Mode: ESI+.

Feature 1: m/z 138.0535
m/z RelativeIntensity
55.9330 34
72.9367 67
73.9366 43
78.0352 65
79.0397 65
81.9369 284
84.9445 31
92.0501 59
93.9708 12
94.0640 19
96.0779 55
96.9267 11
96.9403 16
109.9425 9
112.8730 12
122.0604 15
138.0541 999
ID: Tentative composition C7H8NO2+. RT 0.1 min.

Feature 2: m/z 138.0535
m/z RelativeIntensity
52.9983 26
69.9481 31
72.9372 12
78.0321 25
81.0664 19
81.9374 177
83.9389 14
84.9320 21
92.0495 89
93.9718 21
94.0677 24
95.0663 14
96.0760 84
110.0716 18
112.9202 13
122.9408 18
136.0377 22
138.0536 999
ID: The ion is C7H8NO2+. RT 0.2 min.

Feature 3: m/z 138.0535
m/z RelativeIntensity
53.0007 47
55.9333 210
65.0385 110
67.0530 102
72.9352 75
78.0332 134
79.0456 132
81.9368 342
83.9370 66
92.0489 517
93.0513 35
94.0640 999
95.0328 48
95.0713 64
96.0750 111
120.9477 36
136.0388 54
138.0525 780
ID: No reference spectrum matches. No confident formula. Losses from the precursor: CO2 to 94.0640, CH2O2 to 92.0489, C2H4O2 to 78.0332. Small ions: 65.0385 C5H5+. RT 0.2 min.

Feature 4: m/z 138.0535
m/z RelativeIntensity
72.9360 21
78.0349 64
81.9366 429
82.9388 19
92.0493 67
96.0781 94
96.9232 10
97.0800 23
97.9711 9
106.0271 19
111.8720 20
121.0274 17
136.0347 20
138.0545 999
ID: The ion is C7H8NO2+. This scan alone may not settle the call. RT 0.2 min.

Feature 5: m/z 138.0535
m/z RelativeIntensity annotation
51.9380 62
52.9992 150
53.0376 109 C4H5+
55.9344 87
65.0374 114 C5H5+
67.0530 158 C5H7+
72.9347 75
78.0348 223 C5H4N+
81.0556 266
81.9376 910
92.0492 698 C6H6N+
93.0545 88
94.0649 450 C6H8N+
95.0610 82
96.0793 955
109.0344 70
136.0355 82
138.0555 999 C7H8NO2+ (precursor)
ID: The ion is C7H8NO2+. Likely class: Pyridines and derivatives. This scan alone may not settle the call. (p = 0.98). RT 0.3 min.

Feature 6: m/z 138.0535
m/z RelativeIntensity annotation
51.0237 130 C4H3+
52.0298 361
52.9459 65
53.0363 95
55.9342 999
59.0614 77
65.0381 357 C5H5+
66.0321 194 C4H4N+
72.9377 48
78.0351 324 C5H4N+
79.0406 144
80.0477 222 C5H6N+
81.9363 185
92.0510 223
93.0606 215
94.0282 91 C5H4NO+
94.0636 283 C6H8N+
94.0813 69
ID: The ion is C7H8NO2+. Likely class: Pyridines and derivatives. (p = 1.00). RT 0.3 min.

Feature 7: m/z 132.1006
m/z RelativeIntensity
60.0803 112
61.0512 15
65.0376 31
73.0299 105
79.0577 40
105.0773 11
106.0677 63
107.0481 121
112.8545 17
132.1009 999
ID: The ion is C6H14NO2+. This scan alone may not settle the call. RT 0.3 min.

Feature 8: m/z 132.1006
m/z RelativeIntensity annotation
55.0172 26
58.0644 887 C3H8N+
59.0715 999
65.0371 59 C5H5+
71.0665 46
73.0279 408 C3H5O2+
77.0387 570
79.0557 151
80.0608 72
107.0469 360
115.0573 74
116.0728 28
132.1036 491
ID: Ion C6H14NO2+, likely [M+H]+ of C6H13NO2; structure open. (p = 0.88). RT 0.3 min.
Candidates for C6H13NO2 [M+H]+, with the chance of each: 0.54 Beta-alanine betaine, C[N+](C)(C)CCC(=O)[O-] | 0.46 none of these

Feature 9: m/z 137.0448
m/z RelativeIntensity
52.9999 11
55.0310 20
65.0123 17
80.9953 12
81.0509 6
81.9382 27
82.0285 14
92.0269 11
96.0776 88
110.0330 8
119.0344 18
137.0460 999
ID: Tentative composition C5H5N4O+. RT 0.4 min.

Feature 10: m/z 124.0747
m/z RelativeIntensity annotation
53.0385 248 C4H5+
54.0341 490 C3H4N+
55.0408 642
55.0538 370 C4H7+
55.9349 410
56.0494 182 C3H6N+
57.9344 315
58.0290 328 C2H4NO+
68.0119 142 C3H2NO+
68.0515 146
70.0655 760 C4H8N+
80.0486 999 C5H6N+
81.0526 152
81.9415 106
82.0656 461 C5H8N+
94.0648 124 C6H8N+
95.0579 105
96.0432 153 C5H6NO+
ID: Tentative composition C7H10NO+. (p = 0.72). RT 0.5 min.

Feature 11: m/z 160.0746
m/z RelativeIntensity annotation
63.0239 130 C5H3+
65.0383 104 C5H5+
77.0371 278 C6H5+
79.0538 64 C6H7+
89.0407 64
90.0458 103
91.0528 258 C7H7+
93.0312 39
102.0436 50
103.0540 57 C8H7+
106.0643 47 C7H8N+
115.0550 293 C9H7+
117.0560 245
118.0633 39
129.0537 44
130.0653 999 C9H8N+
131.0706 110
143.0703 112
ID: [M+H]+ of C10H9NO; best candidate, uncertain: quinolin-4-ylmethanol, OCc1ccnc2ccccc12. (p = 0.68). RT 0.5 min.
Candidates for C10H9NO [M+H]+, with the chance of each: 0.68 quinolin-4-ylmethanol, OCc1ccnc2ccccc12 | 0.32 none of these

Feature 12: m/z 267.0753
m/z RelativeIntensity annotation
82.0389 279
99.9679 115
158.0323 236
176.0555 453
189.1022 188
192.0952 147
195.0147 99
200.0367 209 C8H10NO3S+
203.0782 999 C9H12N2NaO2+
204.0780 134
205.0842 152
208.1082 123
211.1476 203
220.9961 126
224.1654 205
225.0304 284 C7H10N2NaO3S+
251.1419 117
267.0769 548 C10H16N2NaO3S+ (precursor)
ID: Tentative composition C10H16N2NaO3S+. This scan alone may not settle the call. (p = 0.69). RT 0.5 min.
Candidates for C10H16N2O3S [M+Na]+, with the chance of each: 0.26 Cyclo(L-Pro-OMet), C[S+]([O-])CCC1NC(=O)C2CCCN2C1=O | 0.74 none of these

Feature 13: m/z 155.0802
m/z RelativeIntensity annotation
58.0289 110 C2H4NO+
58.0644 759 C3H8N+
59.0726 318
67.0397 122
70.0659 999 C4H8N+
81.0487 102
82.0656 516 C5H8N+
83.0873 217
85.0398 59 C3H5N2O+
96.0775 82
97.0765 96 C5H9N2+
103.0529 129
109.0303 98
124.0549 171
127.0900 337
130.0702 222
138.0584 210
155.0836 118
ID: Ion C7H11N2O2+, likely [M+H]+ of C7H10N2O2; structure open. (p = 0.87). RT 0.5 min.
Candidates for C7H10N2O2 [M+H]+, with the chance of each: 0.22 Cyclo-prolylglycine, O=C1NCC(=O)N2CCCC12 | 0.08 4-prop-2-enylpiperazine-2,6-dione, C=CCN1CC(=O)NC(=O)C1 | 0.05 6-ethyl-3a,4,5,6-tetrahydropyrrolo[3,4-c][1,2]oxazol-3-one, CCC1NCC2C(=O)ON=C12 | 0.65 none of these

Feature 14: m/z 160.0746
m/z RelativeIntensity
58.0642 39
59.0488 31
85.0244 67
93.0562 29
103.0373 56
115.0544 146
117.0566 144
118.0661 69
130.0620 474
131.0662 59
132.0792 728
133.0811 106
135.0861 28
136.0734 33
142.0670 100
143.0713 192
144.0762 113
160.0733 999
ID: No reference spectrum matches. No confident formula. Losses from the precursor: CO to 132.0792, CH3NO to 115.0544. Small ions: 115.0544 C9H7+. RT 0.6 min.

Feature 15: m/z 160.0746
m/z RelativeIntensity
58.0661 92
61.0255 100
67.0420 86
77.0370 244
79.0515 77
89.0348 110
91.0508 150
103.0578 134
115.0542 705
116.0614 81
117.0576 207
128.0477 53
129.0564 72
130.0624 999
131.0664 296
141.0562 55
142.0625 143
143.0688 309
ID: The ion is C10H10NO+. This scan alone may not settle the call. RT 0.6 min.

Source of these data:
Species: Antarctic bacteria
Instrument: Agilent QTOF
Treatment: sodium nitroprusside (SNP)
Project: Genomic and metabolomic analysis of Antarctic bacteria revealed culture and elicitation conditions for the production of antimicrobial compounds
Keywords: Metabolome, Antarctic, Bacteria
Accession: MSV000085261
